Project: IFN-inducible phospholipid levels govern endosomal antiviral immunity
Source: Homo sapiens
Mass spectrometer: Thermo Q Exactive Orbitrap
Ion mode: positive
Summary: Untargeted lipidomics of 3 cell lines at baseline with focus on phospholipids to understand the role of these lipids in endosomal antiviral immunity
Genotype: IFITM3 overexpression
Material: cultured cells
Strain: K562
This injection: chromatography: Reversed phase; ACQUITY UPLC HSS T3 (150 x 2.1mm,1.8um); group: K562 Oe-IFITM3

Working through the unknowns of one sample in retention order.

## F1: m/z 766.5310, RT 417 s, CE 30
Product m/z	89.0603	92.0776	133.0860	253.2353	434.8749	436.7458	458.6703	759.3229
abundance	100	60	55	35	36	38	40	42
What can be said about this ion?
Tentative composition C39H76NO13+. Much of the strong signal is not assigned to this ion.

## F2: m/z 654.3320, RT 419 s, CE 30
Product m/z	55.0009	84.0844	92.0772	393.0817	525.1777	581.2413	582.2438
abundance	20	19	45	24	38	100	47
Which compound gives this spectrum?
Tentative composition C33H54NO8P2+. This scan alone may not settle the call. Much of the strong signal is not assigned to this ion.

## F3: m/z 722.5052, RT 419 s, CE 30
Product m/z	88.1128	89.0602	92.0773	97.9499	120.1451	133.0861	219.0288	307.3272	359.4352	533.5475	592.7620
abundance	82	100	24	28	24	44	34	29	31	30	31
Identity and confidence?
Low-mass fragments fit 133.0861 C6H13O3+, 89.0602 C4H9O2+, 88.1128 C5H14N+. Often a marker: 133.0861 (polyethylene glycol unit), 89.0602 (polyethylene glycol unit); isomers are possible.

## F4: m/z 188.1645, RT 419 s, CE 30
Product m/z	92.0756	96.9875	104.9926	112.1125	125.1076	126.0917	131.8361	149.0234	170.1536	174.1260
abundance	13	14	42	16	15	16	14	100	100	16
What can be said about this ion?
Composition C10H22NO2+; not identified further. This scan alone may not settle the call. Much of the strong signal is not assigned to this ion.

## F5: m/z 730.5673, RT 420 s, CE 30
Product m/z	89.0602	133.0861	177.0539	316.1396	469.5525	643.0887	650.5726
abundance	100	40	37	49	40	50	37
ion	C4H9O2+	C6H13O3+	-	C14H22NO7+	-	-	-
Best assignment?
Tentative composition C37H80NO12+.

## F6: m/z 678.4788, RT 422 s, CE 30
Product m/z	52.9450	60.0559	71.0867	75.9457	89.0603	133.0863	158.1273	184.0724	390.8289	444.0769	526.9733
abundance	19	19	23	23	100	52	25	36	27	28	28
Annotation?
Low-mass fragments fit 133.0863 C6H13O3+, 89.0603 C4H9O2+. Often a marker: 133.0863 (polyethylene glycol unit), 89.0603 (polyethylene glycol unit); isomers are possible.

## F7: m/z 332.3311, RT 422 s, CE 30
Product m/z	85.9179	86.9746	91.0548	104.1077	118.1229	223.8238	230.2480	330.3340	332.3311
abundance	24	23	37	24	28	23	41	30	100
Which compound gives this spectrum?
Composition C23H42N+; not identified further. This scan alone may not settle the call. Much of the strong signal is not assigned to this ion.

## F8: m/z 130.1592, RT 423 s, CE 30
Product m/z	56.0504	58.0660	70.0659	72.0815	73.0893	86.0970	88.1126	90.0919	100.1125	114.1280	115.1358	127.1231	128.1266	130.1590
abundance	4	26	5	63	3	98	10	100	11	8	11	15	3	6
ion	-	C3H8N+	-	C4H10N+	-	C5H12N+	C5H14N+	-	C6H14N+	C7H16N+	-	-	-	C8H20N+ (precursor)
Best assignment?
Composition C8H20N+; not identified further. Class: Organonitrogen compounds.
Chance of each structure for C8H20N [M]+: diethyl-methyl-propylazanium, CCC[N+](C)(CC)CC, p=0.06 | Tetraethylammonium, CC[N+](CC)(CC)CC, p=0.04 | none of these, p=0.90

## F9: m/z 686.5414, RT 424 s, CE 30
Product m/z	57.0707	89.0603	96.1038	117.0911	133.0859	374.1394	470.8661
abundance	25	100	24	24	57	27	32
ion	C4H9+	C4H9O2+	-	C6H13O2+	C6H13O3+	-	-
What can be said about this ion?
C35H76NO11+; most likely C35H72O11 as [M+NH4]+. No structure assigned.
Chance of each structure for C35H72O11 [M+NH4]+: CCCCCCCCCCCCCCCOCCOCCOCCOCCOCCOCCOCCOCCOCCOCCO, p=0.46 | CCCCCCCCOCCOCCOCCOCCOCCOCCOCCOCCOCCOCCOCCCCCCC, p=0.06 | none of these, p=0.48

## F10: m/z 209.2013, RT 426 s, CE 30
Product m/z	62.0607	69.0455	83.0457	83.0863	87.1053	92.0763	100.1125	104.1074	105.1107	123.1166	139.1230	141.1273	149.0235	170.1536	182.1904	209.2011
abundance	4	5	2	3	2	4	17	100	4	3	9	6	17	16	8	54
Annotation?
Tentative composition C13H25N2+. The call may need more than this one scan. Much of the strong signal is not assigned to this ion.

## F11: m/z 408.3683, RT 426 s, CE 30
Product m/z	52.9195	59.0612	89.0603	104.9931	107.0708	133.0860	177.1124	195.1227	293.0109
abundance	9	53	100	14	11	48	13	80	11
ion	-	-	-	-	C4H11O3+	-	-	C8H19O5+	-
Which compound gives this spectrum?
C22H50NO5+; most likely C22H46O5 as [M+NH4]+. No structure assigned. Class: Organooxygen compounds.
Chance of each structure for C22H46O5 [M+NH4]+: 2-[2-[2-(2-tetradecoxyethoxy)ethoxy]ethoxy]ethanol, CCCCCCCCCCCCCCOCCOCCOCCOCCO, p=0.30 | CCCCCCCCCCCCC(C)OCCOCCOCCOCCO (in silico), p=0.03 | none of these, p=0.67

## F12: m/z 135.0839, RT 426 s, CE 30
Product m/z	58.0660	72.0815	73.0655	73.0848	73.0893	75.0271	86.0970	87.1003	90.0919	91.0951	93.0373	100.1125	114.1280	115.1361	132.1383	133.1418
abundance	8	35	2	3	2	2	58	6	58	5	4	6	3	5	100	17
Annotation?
Low-mass fragments fit 72.0815 C4H10N+.

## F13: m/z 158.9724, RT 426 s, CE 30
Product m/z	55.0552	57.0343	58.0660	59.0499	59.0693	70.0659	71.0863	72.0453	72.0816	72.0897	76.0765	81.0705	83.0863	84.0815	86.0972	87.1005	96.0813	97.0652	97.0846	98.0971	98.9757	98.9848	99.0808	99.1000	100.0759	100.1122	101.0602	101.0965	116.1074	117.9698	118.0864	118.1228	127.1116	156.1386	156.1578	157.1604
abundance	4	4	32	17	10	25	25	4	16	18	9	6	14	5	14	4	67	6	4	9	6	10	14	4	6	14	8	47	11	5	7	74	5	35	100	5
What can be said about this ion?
Unknown. The spectrum may be mixed.

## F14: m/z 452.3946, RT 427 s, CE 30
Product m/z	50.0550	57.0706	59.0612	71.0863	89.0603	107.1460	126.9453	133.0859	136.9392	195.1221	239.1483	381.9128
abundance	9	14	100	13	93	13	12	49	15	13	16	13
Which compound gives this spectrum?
Tentative composition C24H54NO6+.

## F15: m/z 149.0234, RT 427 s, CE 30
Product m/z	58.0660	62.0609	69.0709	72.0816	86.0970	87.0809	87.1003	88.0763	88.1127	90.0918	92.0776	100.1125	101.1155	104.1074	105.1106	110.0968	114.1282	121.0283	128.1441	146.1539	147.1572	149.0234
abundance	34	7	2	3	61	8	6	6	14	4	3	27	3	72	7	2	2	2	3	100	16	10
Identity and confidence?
Not annotated.

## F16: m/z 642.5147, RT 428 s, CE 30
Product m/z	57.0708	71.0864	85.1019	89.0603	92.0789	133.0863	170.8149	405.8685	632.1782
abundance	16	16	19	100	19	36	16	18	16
ion	C4H9+	C5H11+	C6H13+	C4H9O2+	-	C6H13O3+	-	-	-
Identity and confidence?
[M+NH4]+ of C33H68O10; a weak lead is CCCCCCCCCCCCCCCOCCOCCOCCOCCOCCOCCOCCOCCOCCO or something close to it. Class: Organooxygen compounds.
Chance of each structure for C33H68O10 [M+NH4]+: CCCCCCCCCCCCCCCOCCOCCOCCOCCOCCOCCOCCOCCOCCO, p=0.56 | none of these, p=0.44
